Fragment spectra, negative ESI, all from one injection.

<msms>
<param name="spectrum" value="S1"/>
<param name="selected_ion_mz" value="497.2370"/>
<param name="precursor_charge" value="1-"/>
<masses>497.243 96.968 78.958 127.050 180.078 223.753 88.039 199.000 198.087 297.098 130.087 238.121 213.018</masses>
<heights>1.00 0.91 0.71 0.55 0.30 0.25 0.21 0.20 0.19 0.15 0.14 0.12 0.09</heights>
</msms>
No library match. Formula: undetermined. The spectrum may be mixed. RT 5.3 min. Collision energy 40.

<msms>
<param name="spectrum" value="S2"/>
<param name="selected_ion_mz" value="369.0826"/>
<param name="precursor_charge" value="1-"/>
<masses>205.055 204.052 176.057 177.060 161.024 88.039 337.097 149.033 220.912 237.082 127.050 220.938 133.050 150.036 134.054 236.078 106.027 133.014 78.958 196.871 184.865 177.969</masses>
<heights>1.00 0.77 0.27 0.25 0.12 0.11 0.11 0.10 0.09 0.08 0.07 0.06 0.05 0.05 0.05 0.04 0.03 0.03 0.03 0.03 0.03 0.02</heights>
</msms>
Best ion formula, uncertain: C15H12F3N4O4-. Another ion of the same compound would help confirm this. The spectrum may be mixed. RT 5.3 min. Collision energy 40.

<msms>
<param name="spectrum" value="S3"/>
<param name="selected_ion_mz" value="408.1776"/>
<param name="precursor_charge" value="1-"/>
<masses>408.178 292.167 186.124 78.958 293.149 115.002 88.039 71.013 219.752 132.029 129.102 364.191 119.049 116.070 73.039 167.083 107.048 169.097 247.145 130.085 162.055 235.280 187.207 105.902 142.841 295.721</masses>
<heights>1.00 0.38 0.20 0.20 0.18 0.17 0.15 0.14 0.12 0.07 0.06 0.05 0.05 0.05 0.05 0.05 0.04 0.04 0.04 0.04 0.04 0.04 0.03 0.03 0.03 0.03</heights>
<ion>"C19H26N3O7- precursor" "C17H24O4-•" "C8H16N3O2-" "" "C15H21N2O4-" "C4H3O4-" "C3H6NO2-" "C3H3O2-" "" "C4H6NO4-" "C6H13N2O-" "" "C8H7O-" "C5H10NO2-" "C2H5N2O-" "C8H11N2O2-" "C5H5N3-•" "C8H13N2O2-" "" "" "C9H8NO2-" "" "" "" "" ""</ion>
</msms>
Tentatively Tyr-Leu-Asp, CC(C)CC(NC(=O)C(N)Cc1ccc(O)cc1)C(=O)NC(CC(=O)O)C(=O)O or a related isomer (C19H27N3O7, [M-H]-). RT 5.2 min. Collision energy 40.

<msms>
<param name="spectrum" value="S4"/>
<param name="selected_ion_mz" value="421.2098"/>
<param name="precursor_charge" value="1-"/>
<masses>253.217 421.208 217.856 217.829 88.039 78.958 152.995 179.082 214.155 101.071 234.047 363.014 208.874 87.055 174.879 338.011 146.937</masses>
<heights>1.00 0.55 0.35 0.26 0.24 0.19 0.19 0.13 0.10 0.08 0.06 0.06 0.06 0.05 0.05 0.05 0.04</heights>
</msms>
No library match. Formula: undetermined. The spectrum may be mixed. RT 5.3 min. Collision energy 40.

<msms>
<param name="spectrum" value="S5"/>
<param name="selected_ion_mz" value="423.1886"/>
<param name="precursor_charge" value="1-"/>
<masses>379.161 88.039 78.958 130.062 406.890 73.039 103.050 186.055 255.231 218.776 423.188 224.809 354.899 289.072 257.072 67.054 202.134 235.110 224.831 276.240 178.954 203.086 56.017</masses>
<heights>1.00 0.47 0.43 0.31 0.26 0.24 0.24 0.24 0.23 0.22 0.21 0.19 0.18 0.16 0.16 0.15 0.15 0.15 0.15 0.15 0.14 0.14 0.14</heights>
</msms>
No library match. Formula: undetermined. RT 5.3 min. Collision energy 40.

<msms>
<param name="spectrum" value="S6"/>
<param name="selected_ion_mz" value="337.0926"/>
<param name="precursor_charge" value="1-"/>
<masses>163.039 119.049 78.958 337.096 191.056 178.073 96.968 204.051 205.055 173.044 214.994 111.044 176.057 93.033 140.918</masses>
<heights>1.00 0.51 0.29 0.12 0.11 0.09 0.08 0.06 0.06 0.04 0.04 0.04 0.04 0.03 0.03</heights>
<ion>"C9H7O3- coumarate" "C8H7O- (*C=Cc1ccc(O)cc1)" "" "" "C7H11O6- quinate" "" "" "" "" "C7H9O5- (*C1CC(O)(C(=O)O)CC(O)C1O)" "" "" "" "" ""</ion>
</msms>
Likely O=C(C=Cc1ccc(O)cc1)OC1CC(O)(C(=O)O)CC(O)C1O (C16H18O8, [M-H]-). RT 5.2 min. Collision energy 40.
Ranked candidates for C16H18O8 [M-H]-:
  O=C(C=Cc1ccc(O)cc1)OC1CC(O)(C(=O)O)CC(O)C1O, p=0.84
  other, p=0.16

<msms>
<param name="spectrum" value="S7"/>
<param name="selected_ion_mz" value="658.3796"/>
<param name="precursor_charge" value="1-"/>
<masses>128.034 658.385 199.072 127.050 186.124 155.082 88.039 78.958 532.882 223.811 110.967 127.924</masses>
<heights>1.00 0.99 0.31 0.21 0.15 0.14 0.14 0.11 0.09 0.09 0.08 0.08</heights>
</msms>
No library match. Formula: undetermined. RT 5.3 min. Collision energy 40.

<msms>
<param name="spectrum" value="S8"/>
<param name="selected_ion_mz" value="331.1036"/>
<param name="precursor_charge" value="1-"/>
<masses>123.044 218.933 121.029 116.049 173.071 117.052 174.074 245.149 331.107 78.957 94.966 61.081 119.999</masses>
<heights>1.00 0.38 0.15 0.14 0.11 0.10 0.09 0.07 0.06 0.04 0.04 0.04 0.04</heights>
<ion>"C7H7O2-" "" "C7H5O2-" "" "" "" "" "" "" "" "" "" ""</ion>
</msms>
Tentatively Salicin, OCc1ccccc1OC1OC(CO)C(O)C(O)C1O or a related isomer (C13H18O7, [M+HCOO]-). RT 5.2 min. Collision energy 40.
Ranked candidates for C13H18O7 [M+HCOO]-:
  Salicin, OCc1ccccc1OC1OC(CO)C(O)C(O)C1O, p=0.44
  Gastrodin, OCc1ccc(OC2OC(CO)C(O)C(O)C2O)cc1, p=0.08
  other, p=0.48

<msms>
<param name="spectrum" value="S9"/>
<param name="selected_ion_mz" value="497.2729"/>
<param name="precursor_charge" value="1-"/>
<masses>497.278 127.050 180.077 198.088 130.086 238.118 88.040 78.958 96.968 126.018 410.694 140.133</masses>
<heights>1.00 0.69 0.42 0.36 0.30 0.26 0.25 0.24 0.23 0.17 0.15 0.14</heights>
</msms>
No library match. Formula: undetermined. RT 5.3 min. Collision energy 40.

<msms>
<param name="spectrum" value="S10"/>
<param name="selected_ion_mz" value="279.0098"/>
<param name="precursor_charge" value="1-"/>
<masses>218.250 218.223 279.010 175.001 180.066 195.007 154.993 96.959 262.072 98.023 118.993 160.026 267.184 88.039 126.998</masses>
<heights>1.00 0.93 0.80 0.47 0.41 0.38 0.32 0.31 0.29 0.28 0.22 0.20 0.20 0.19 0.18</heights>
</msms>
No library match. Formula: undetermined. The spectrum may be mixed. RT 5.3 min. Collision energy 40.

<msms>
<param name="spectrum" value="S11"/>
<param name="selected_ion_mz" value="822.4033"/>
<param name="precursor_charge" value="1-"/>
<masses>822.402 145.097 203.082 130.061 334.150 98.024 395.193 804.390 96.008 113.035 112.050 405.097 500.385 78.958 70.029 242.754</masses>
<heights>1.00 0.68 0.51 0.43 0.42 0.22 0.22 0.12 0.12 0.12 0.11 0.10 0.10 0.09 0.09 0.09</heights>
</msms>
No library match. Formula: undetermined. Losses from the precursor: H2O to 804.390. RT 5.2 min. Collision energy 40.

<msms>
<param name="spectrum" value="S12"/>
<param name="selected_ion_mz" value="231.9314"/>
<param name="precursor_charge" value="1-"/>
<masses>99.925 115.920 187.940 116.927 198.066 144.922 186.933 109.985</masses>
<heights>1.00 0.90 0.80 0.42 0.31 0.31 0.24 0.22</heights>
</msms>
Likely inorganic or metal-containing ion. RT 5.3 min. Collision energy 40.

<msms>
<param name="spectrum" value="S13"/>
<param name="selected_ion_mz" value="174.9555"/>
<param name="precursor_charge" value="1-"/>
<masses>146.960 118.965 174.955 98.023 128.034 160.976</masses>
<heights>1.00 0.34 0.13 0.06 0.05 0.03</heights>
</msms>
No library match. Formula: undetermined. Losses from the precursor: CO to 146.960. RT 5.3 min. Collision energy 40.

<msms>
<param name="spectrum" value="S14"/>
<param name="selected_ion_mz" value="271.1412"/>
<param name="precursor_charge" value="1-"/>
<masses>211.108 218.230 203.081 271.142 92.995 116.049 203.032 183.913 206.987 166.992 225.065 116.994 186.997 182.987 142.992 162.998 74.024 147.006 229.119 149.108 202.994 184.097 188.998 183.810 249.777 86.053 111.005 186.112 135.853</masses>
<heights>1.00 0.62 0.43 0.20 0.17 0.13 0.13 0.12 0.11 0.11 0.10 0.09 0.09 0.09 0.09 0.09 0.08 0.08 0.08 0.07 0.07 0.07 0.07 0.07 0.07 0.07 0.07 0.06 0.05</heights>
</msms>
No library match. Formula: undetermined. The spectrum may be mixed. RT 5.3 min. Collision energy 40.

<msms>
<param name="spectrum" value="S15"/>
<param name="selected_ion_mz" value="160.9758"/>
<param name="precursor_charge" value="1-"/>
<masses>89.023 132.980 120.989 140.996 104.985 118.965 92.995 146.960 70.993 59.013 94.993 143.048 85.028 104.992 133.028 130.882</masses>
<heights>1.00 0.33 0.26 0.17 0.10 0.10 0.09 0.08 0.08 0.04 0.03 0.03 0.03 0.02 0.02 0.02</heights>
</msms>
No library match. Formula: undetermined. Losses from the precursor: CO to 132.980. The spectrum may be mixed. RT 5.3 min. Collision energy 40.

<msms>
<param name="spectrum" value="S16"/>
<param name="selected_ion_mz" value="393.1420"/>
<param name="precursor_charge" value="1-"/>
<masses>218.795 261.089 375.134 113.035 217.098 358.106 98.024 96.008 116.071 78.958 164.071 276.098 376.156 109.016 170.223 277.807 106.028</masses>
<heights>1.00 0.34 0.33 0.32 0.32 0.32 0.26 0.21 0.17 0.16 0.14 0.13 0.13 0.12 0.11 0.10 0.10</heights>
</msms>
Best ion formula, uncertain: C17H21N4O7-. This scan alone may not settle the call. RT 5.3 min. Collision energy 40.

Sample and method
Organism: Edwardsiella tarda
Acquired on: Agilent 6470A
Medium: M9 minimal medium
Treatment: exogenous L-arginine
Time: 5 h
Material: Bacterial cells
Strain: ATCC 15947
Run details: sample source: Wild-type
Data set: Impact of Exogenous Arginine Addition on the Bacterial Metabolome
